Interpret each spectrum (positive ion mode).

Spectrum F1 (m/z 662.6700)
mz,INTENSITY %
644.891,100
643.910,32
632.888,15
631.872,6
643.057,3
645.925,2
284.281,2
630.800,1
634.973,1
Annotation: Reads as inorganic or metal-containing ion. Confidence 0.65. Retention 4050 s.

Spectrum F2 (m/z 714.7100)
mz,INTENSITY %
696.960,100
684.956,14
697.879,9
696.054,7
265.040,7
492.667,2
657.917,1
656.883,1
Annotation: Ion formula C48H92NO2+; adduct and structure open. A better scan would help confirm this. Some main peaks are unassigned, so the spectrum may be mixed. Retention 4118 s.

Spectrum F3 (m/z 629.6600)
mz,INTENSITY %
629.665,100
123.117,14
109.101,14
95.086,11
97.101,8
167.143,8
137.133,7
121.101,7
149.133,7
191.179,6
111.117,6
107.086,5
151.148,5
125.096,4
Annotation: Candidate ion formulas, none certain: C44H85O+ (score 0.76, explains 100%). Assuming C44H85O+: assigned ions: 191.179 C14H23+, 167.143 C11H19O+, 151.148 C11H19+, 149.133 C11H17+, 137.133 C10H17+, 125.096 C8H13O+, 123.117 C9H15+, 121.101 C9H13+, 111.117 C8H15+, 109.101 C8H13+, 107.086 C8H11+, 97.101 C7H13+, 95.086 C7H11+. Retention 4108 s.

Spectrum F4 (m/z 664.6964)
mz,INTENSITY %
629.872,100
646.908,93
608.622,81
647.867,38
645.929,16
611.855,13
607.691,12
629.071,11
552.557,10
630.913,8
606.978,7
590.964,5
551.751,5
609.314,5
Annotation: Best ion formula, uncertain: C44H90NO2+. A better scan would help confirm this. Some main peaks are unassigned, so the spectrum may be mixed. Retention 4090 s.

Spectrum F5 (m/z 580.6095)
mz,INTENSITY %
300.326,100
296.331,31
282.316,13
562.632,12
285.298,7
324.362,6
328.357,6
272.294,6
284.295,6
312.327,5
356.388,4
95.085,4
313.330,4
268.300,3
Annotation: Reads as inorganic or metal-containing ion. A better scan would help confirm this. Confidence 0.78. Retention 4069 s.

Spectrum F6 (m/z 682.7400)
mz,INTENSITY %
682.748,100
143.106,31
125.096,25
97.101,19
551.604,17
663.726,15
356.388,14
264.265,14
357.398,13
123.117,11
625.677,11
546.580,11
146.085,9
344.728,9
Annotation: Small ions: 125.096 C8H13O+, 123.117 C9H15+, 97.101 C7H13+. Retention 4118 s.

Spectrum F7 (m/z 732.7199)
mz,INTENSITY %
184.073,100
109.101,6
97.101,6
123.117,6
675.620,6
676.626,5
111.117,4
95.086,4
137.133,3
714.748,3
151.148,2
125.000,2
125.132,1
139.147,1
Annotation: Small ions: 123.117 C9H15+, 109.101 C8H13+, 97.101 C7H13+. Retention 4118 s.

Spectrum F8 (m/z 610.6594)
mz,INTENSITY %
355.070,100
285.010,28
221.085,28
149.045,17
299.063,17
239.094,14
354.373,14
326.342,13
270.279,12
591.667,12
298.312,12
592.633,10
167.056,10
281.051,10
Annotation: Reads as siloxane background ion. Confidence 0.95. Retention 4050 s.

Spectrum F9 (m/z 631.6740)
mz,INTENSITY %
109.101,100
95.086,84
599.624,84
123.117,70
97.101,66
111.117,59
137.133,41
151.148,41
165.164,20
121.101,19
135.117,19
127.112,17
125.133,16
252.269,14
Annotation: Small ions: 165.164 C12H21+, 151.148 C11H19+, 137.133 C10H17+, 135.117 C10H15+, 127.112 C8H15O+, 125.133 C9H17+, 123.117 C9H15+, 121.101 C9H13+, 111.117 C8H15+, 109.101 C8H13+, 97.101 C7H13+, 95.086 C7H11+. Retention 4093 s.

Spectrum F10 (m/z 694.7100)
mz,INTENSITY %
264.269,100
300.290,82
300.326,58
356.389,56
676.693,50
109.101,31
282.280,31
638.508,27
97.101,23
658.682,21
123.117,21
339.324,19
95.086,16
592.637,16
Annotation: Small ions: 123.117 C9H15+, 109.101 C8H13+, 97.101 C7H13+, 95.086 C7H11+. Retention 4057 s.

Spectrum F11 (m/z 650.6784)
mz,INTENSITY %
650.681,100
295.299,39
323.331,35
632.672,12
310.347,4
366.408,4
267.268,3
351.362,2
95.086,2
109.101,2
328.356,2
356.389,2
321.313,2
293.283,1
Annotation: Best ion formula, uncertain: C43H88NO2+. Confidence 0.68. Retention 4056 s.
Peaks: 95.086 C7H11+; 109.101 C8H13+; 267.268 C18H35O+; 295.299 C20H39O+; 310.347 C21H44N+; 323.331 C22H43O+; 328.356 C21H46NO+; 351.362 C24H47O+; 356.389 C23H50NO+; 366.408 C25H52N+; 632.672 C43H86NO+ (loss of H2O); 650.681 C43H88NO2+ (precursor)

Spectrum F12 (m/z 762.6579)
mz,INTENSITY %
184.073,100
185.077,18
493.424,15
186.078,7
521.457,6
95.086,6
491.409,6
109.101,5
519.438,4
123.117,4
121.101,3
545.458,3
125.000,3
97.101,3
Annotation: Small ions: 109.101 C8H13+, 95.086 C7H11+. Retention 4053 s.

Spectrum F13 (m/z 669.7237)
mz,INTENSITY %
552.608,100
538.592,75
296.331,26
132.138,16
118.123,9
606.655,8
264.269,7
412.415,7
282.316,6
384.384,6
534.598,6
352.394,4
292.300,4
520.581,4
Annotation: Reads as inorganic or metal-containing ion. A better scan would help confirm this. Confidence 0.78. Retention 4039 s.

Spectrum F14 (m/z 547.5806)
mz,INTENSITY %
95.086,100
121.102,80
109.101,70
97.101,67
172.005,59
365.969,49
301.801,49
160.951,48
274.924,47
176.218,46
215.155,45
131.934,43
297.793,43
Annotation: Ion formula C38H75O+; adduct and structure open. A better scan would help confirm this. Retention 4077 s.

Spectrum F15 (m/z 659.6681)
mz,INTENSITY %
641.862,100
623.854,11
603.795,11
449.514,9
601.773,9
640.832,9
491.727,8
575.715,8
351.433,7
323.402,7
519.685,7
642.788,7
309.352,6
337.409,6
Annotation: Reads as inorganic or metal-containing ion. Confidence 0.65. Retention 4074 s.

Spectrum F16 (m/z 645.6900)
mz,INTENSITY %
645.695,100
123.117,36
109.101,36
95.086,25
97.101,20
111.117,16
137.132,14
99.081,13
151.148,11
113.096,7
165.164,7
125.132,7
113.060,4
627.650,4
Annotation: Best ion formula, uncertain: C45H89O+. Confidence 0.56. Retention 4115 s.
Peaks: 95.086 C7H11+; 97.101 C7H13+; 99.081 C6H11O+; 109.101 C8H13+; 111.117 C8H15+; 113.096 C7H13O+; 123.117 C9H15+; 125.132 C9H17+; 137.132 C10H17+; 151.148 C11H19+; 165.164 C12H21+; 645.695 C45H89O+ (precursor)

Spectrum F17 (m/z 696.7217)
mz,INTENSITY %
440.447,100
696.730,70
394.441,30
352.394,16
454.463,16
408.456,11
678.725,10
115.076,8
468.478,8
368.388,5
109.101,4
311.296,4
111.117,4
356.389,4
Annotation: Candidate ion formulas, none certain: C45H94NO3+ (score 0.64, explains 95%). Assuming C45H94NO3+: fragment formulas: 468.478 C30H62NO2+, 454.463 C29H60NO2+, 440.447 C28H58NO2+, 408.456 C28H58N+, 394.441 C27H56N+, 368.388 C24H50NO+, 352.394 C24H50N+, 311.296 C20H39O2+, 115.076 C6H11O2+, 109.101 C8H13+. Retention 4080 s.

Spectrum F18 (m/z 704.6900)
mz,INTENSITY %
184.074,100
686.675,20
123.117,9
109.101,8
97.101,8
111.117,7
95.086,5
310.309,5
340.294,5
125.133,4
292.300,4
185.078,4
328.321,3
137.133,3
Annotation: Small ions: 123.117 C9H15+, 111.117 C8H15+, 109.101 C8H13+, 97.101 C7H13+, 95.086 C7H11+. Retention 4038 s.

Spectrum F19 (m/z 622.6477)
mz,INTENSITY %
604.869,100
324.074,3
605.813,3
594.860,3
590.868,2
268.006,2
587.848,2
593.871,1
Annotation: Best ion formula, uncertain: C41H84NO2+. A better scan would help confirm this. Some main peaks are unassigned, so the spectrum may be mixed. Retention 4067 s.

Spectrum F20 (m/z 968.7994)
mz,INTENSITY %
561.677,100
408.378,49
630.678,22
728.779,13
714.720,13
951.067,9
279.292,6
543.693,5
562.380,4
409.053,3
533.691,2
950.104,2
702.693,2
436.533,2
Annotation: Best ion formula, uncertain: C57H111NO8P+. A better scan would help confirm this. Retention 4048 s.

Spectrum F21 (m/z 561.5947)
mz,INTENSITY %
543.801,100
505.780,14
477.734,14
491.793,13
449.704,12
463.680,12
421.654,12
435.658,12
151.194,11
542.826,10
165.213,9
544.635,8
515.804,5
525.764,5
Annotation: Reads as inorganic or metal-containing ion. Confidence 0.65. Retention 4100 s.

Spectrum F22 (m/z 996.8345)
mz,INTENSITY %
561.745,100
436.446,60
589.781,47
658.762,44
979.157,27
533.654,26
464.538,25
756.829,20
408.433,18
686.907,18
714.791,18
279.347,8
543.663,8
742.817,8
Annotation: Best ion formula, uncertain: C59H115NO8P+. A better scan would help confirm this. Retention 4115 s.

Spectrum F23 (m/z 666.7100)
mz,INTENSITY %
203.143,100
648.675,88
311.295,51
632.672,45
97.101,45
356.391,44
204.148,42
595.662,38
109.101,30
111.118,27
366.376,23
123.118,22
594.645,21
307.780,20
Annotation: Best ion formula, uncertain: C44H92NO2+. A better scan would help confirm this. Retention 4105 s.

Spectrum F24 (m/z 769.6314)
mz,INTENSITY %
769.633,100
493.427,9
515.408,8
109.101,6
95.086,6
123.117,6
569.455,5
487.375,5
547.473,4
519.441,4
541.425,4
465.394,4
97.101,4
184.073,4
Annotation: Small ions: 123.117 C9H15+, 109.101 C8H13+, 97.101 C7H13+, 95.086 C7H11+. Retention 4081 s.

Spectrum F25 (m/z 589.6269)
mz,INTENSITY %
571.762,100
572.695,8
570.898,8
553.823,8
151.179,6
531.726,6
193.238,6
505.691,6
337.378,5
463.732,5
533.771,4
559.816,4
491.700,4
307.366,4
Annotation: Reads as inorganic or metal-containing ion. Confidence 0.65. Retention 4113 s.

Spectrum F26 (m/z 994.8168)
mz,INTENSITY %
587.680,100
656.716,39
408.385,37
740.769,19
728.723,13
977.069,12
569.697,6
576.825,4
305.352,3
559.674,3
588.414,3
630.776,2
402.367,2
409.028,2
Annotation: Best ion formula, uncertain: C59H113NO8P+. A better scan would help confirm this. Retention 4055 s.

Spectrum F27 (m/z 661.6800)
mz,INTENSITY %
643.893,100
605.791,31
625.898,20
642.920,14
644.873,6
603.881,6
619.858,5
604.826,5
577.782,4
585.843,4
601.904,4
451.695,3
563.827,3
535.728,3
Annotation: Reads as inorganic or metal-containing ion. Confidence 0.65. Retention 4105 s.

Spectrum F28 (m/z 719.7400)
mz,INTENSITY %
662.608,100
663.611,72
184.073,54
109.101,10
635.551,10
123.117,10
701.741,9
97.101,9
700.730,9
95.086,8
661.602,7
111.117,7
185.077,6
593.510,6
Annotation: Small ions: 123.117 C9H15+, 111.117 C8H15+, 109.101 C8H13+, 97.101 C7H13+, 95.086 C7H11+. Retention 4109 s.

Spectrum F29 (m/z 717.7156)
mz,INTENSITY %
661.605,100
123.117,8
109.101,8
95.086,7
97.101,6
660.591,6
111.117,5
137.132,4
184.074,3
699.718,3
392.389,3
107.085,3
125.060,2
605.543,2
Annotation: Small ions: 123.117 C9H15+, 111.117 C8H15+, 109.101 C8H13+, 97.101 C7H13+, 95.086 C7H11+. Retention 4097 s.

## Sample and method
Species: Homo sapiens
MS platform: LTQ Orbitrap Velos
Sample metadata: time: 12 h; material: primary human airway epithelial cells; method: lipidomics LC-MS/MS positive mode, HSS T3 column, LTQ Orbitrap Velos; treatment: icMERS-CoV infection
Dataset: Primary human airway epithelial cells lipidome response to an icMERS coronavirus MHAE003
